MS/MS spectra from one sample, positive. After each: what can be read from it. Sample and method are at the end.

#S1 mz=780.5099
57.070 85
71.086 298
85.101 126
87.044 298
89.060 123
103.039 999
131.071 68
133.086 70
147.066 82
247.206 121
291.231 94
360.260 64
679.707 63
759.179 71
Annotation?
[M+NH4]+ of C39H70O14; a weak lead is CCCCCCCCCc1ccc(OCCOCCOCCOCCOCCOCCOCCOCCOCCOCCOCCOCC(=O)O)cc1 or something close to it. Confidence 0.52. Retention 6.8 min.
Candidates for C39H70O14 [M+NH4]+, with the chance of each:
  CCCCCCCCCc1ccc(OCCOCCOCCOCCOCCOCCOCCOCCOCCOCCOCCOCC(=O)O)cc1 43%
  CCC(C)CCC(CC)c1ccc(OCCOCCOCCOCCOCCOCCOCCOCCOCCOCCOCCOCC(=O)O)cc1 6%
  something else 51%
Peaks:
  57.070: C4H9+
  71.086: C5H11+
  85.101: C6H13+
  87.044: C4H7O2+
  89.060: C4H9O2+
  103.039: C4H7O3+
  133.086: C6H13O3+
  247.206: C17H27O+

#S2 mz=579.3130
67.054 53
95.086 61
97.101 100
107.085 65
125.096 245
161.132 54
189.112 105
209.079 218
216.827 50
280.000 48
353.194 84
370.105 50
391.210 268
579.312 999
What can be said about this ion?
C29H48NaO10+; most likely C29H48O10 as [M+Na]+. No structure assigned. Another ion of the same compound would help confirm this. Confidence 0.87. Retention 6.8 min.
Peaks:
  67.054: C5H7+
  95.086: C7H11+
  97.101: C7H13+
  107.085: C8H11+
  125.096: C8H13O+
  161.132: C12H17+
  189.112: C9H17O4+
  209.079: C9H14NaO4+
  353.194: C17H30NaO6+
  391.210: C20H32NaO6+
  579.312: C29H48NaO10+ (precursor)

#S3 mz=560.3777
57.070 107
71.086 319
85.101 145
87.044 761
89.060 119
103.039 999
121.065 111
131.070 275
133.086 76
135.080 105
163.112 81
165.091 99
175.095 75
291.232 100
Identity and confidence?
[M+NH4]+ of C29H50O9; a weak lead is CCCCCCCCCc1ccc(OCCOCCOCCOCCOCCOCCOCC(=O)O)cc1 or something close to it. Confidence 0.52. Retention 6.9 min.
Candidates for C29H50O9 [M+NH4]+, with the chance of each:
  CCCCCCCCCc1ccc(OCCOCCOCCOCCOCCOCCOCC(=O)O)cc1 36%
  CCC(C)CCC(CC)c1ccc(OCCOCCOCCOCCOCCOCCOCC(=O)O)cc1 8%
  something else 56%
Peaks:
  57.070: C4H9+
  71.086: C5H11+
  85.101: C6H13+
  87.044: C4H7O2+
  89.060: C4H9O2+
  103.039: C4H7O3+
  121.065: C8H9O+
  131.070: C6H11O3+
  133.086: C6H13O3+
  135.080: C9H11O+
  163.112: C11H15O+
  165.091: C10H13O2+
  175.095: C8H15O4+
  291.232: C19H31O2+

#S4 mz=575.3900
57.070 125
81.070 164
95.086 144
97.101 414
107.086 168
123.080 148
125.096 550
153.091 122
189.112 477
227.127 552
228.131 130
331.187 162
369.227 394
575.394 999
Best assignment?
Low-mass fragments fit 153.091 C9H13O2+, 125.096 C8H13O+, 123.080 C8H11O+, 107.086 C8H11+, 97.101 C7H13+, 95.086 C7H11+, 81.070 C6H9+, 57.070 C4H9+. Tentative formulas, best first: C29H55N2O9+ (82% of fragment height); C32H56NaO7+ (86% of fragment height). Retention 6.7 min.

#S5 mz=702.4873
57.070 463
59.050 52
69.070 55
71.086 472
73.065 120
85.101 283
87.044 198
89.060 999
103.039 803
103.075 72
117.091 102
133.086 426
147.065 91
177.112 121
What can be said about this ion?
Low-mass fragments fit 147.065 C6H11O4+, 133.086 C6H13O3+, 117.091 C6H13O2+, 103.075 C5H11O2+, 103.039 C4H7O3+, 89.060 C4H9O2+, 87.044 C4H7O2+, 85.101 C6H13+, 73.065 C4H9O+, 71.086 C5H11+, 69.070 C5H9+, 59.050 C3H7O+, 57.070 C4H9+. Often a marker: 133.086 (polyethylene glycol unit), 89.060 (polyethylene glycol unit); isomers are possible. Retention 7.0 min.

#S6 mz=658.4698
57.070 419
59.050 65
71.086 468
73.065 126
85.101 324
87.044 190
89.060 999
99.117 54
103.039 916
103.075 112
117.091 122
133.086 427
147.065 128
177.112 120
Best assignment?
Likely CCCCCCCCCCCCOCCOCCOCCOCCOCCOCCOCCOCCOCCOCC(=O)O or a close isomer (C32H64O12, [M+NH4]+). Confidence 0.70. Retention 7.0 min.
Candidates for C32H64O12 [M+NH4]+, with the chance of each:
  CCCCCCCCCCCCOCCOCCOCCOCCOCCOCCOCCOCCOCCOCC(=O)O 70%
  something else 30%
Peaks:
  57.070: C4H9+
  59.050: C3H7O+
  71.086: C5H11+
  73.065: C4H9O+
  85.101: C6H13+
  87.044: C4H7O2+
  89.060: C4H9O2+
  99.117: C7H15+
  103.039: C4H7O3+
  103.075: C5H11O2+
  117.091: C6H13O2+
  133.086: C6H13O3+
  147.065: C6H11O4+
  177.112: C8H17O4+

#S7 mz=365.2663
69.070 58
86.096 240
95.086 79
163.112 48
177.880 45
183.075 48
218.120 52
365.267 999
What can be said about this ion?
Low-mass fragments fit 163.112 C11H15O+, 95.086 C7H11+, 86.096 C5H12N+, 69.070 C5H9+. Often a marker: 86.096 (leucine or isoleucine immonium); isomers are possible. Retention 6.9 min.

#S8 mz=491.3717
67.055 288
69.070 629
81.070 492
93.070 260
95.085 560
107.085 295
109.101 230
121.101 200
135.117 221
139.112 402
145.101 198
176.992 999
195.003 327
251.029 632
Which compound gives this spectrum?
Best ion formula, uncertain: C30H51O5+. Confidence 0.87. Retention 6.8 min.
Peaks:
  67.055: C5H7+
  69.070: C5H9+
  81.070: C6H9+
  93.070: C7H9+
  95.085: C7H11+
  107.085: C8H11+
  109.101: C8H13+
  121.101: C9H13+
  135.117: C10H15+
  139.112: C9H15O+
  145.101: C11H13+

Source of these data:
Organism or sample type: Homo sapiens
Instrument: Q Exactive
Method: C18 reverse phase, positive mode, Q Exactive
Material: stool
Extract: ethanol-water (9:1)
Treatment: baseline (normal sleep)
Time: visit 2
Project: ONR Primary - Stool
Keywords: metabolomics, GNPS, Humans, Sleep
Accession: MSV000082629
